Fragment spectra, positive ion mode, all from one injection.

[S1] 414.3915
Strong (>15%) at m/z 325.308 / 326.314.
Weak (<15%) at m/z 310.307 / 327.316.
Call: Ion C25H52NO3+, likely [M]+ of C25H52NO3; structure open. Observed at 570 s.
Chance of each structure for C25H52NO3 [M]+: CCCCCCCCCCCCCCCCCC(=O)OCCC[N+](C)(C)CCO (in silico) 0.11; none of these 0.89
Fragment ions: 310.307 C20H40NO+; 325.308 C21H41O2+

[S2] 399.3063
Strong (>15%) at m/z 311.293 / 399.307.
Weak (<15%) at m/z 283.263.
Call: Ion C21H44NaO5+, likely [M+Na]+ of C21H44O5; structure open. Another ion of the same compound would help confirm this. Observed at 537 s.
Fragment ions: 283.263 C18H35O2+; 311.293 C20H39O2+; 399.307 precursor

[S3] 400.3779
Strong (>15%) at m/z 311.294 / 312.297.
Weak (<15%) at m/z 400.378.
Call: Tentatively 2-hydroxyethyl-dimethyl-(2-octadecanoyloxyethyl)azanium, CCCCCCCCCCCCCCCCCC(=O)OCC[N+](C)(C)CCO or a related isomer (C24H50NO3, [M]+). Observed at 554 s.
Chance of each structure for C24H50NO3 [M]+: 2-hydroxyethyl-dimethyl-(2-octadecanoyloxyethyl)azanium, CCCCCCCCCCCCCCCCCC(=O)OCC[N+](C)(C)CCO 0.59; none of these 0.41
Fragment ions: 311.294 C20H39O2+; 400.378 precursor

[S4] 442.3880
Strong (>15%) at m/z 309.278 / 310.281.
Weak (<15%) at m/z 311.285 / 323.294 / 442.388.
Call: Best ion formula, uncertain: C26H52NO4+. A better scan would help confirm this. Observed at 529 s.
Fragment ions: 309.278 C20H37O2+; 442.388 precursor

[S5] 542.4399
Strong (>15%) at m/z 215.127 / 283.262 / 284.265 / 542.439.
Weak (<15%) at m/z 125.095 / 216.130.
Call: Best ion formula, uncertain: C31H60NO6+. Observed at 532 s.
Chance of each structure for C31H60NO6 [M]+: CCCCCCCCCCCCCCCC(=O)OCC[N+](C)(C)CCOC(=O)CCCCCCCC(=O)O (in silico) 0.15; none of these 0.85
Fragment ions: 125.095 C8H13O+; 215.127 C11H19O4+; 283.262 C18H35O2+; 542.439 precursor

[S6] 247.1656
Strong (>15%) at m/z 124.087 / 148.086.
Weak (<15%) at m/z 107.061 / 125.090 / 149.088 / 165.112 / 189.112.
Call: Best ion formula, uncertain: C12H19N6+. Observed at 855 s.
Fragment ions: 107.061 C6H7N2+; 124.087 C6H10N3+; 148.086 C8H10N3+; 165.112 C8H13N4+; 189.112 C10H13N4+

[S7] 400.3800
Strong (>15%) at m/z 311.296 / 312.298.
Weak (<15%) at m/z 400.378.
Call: Tentatively 2-hydroxyethyl-dimethyl-(2-octadecanoyloxyethyl)azanium, CCCCCCCCCCCCCCCCCC(=O)OCC[N+](C)(C)CCO or a related isomer (C24H50NO3, [M]+). Observed at 540 s.
Chance of each structure for C24H50NO3 [M]+: 2-hydroxyethyl-dimethyl-(2-octadecanoyloxyethyl)azanium, CCCCCCCCCCCCCCCCCC(=O)OCC[N+](C)(C)CCO 0.59; none of these 0.41
Fragment ions: 311.296 C20H39O2+; 400.378 precursor

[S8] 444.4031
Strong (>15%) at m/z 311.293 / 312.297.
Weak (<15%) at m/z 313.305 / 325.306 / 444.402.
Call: Best ion formula, uncertain: C26H54NO4+. Observed at 561 s.
Chance of each structure for C26H54NO4 [M]+: CCCCCCCCCCCCCCCCCC(=O)OCC[N+](C)(C)CCOCCO (in silico) 0.11; none of these 0.89
Fragment ions: 311.293 C20H39O2+; 325.306 C21H41O2+; 444.402 precursor

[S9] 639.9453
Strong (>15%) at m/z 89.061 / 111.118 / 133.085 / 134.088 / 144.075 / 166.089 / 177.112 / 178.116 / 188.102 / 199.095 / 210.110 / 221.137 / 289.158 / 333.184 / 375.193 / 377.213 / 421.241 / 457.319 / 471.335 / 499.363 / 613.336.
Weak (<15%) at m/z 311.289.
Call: Fragments with one fitting formula: 111.118 C8H15+, 89.061 C4H9O2+. Possible markers: 89.061 (polyethylene glycol unit). No confident formula. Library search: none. Observed at 650 s.

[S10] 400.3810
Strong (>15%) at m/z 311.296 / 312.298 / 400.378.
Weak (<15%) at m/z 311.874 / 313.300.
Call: Tentatively 2-hydroxyethyl-dimethyl-(2-octadecanoyloxyethyl)azanium, CCCCCCCCCCCCCCCCCC(=O)OCC[N+](C)(C)CCO or a related isomer (C24H50NO3, [M]+). Observed at 543 s.
Chance of each structure for C24H50NO3 [M]+: 2-hydroxyethyl-dimethyl-(2-octadecanoyloxyethyl)azanium, CCCCCCCCCCCCCCCCCC(=O)OCC[N+](C)(C)CCO 0.59; none of these 0.41
Fragment ions: 311.296 C20H39O2+; 400.378 precursor

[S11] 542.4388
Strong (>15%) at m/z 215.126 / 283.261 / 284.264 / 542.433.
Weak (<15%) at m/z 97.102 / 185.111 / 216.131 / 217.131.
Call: Best ion formula, uncertain: C31H60NO6+. Observed at 534 s.
Chance of each structure for C31H60NO6 [M]+: CCCCCCCCCCCCCCCC(=O)OCC[N+](C)(C)CCOC(=O)CCCCCCCC(=O)O (in silico) 0.15; none of these 0.85
Fragment ions: 215.126 C11H19O4+; 283.261 C18H35O2+

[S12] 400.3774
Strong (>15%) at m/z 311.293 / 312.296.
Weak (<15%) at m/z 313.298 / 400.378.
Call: Tentatively 2-hydroxyethyl-dimethyl-(2-octadecanoyloxyethyl)azanium, CCCCCCCCCCCCCCCCCC(=O)OCC[N+](C)(C)CCO or a related isomer (C24H50NO3, [M]+). Observed at 552 s.
Chance of each structure for C24H50NO3 [M]+: 2-hydroxyethyl-dimethyl-(2-octadecanoyloxyethyl)azanium, CCCCCCCCCCCCCCCCCC(=O)OCC[N+](C)(C)CCO 0.59; none of these 0.41
Fragment ions: 311.293 C20H39O2+; 400.378 precursor

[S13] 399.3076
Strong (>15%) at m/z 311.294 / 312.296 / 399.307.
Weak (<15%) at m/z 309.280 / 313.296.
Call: Tentatively 2-[2-[2-(2-tridecan-7-yloxyethoxy)ethoxy]ethoxy]ethanol, CCCCCCC(CCCCCC)OCCOCCOCCOCCO or a related isomer (C21H44O5, [M+Na]+). Class: Organooxygen compounds. Another ion of the same compound would help confirm this. Observed at 538 s.
Fragment ions: 311.294 C20H39O2+; 399.307 precursor

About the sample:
Organism listed for the study: Homo sapiens
Instrument: maXis
Material: child mattress dust
Health: asthma
Data set: Mattress Dust
MassIVE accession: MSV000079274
